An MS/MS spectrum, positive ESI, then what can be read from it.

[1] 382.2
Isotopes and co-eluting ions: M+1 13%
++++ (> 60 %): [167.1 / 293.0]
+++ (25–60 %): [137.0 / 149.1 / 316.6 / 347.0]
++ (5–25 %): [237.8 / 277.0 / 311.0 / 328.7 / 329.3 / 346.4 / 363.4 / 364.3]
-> Ion formula probably C16H32NO9+. This spectrum alone may not be enough to confirm it. Elutes at 1567 s. CE 35.

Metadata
Listed for the study as a whole: Petroselinum crispum, blank sample
Instrument: LTQ-FT (Thermo Fisher Scientific)
Run details: organism: Petroselinum crispum; treatment: greenhouse grown, 15N labeled; cultivar: Paramount
Project: LC-MS analysis of parsley
Repository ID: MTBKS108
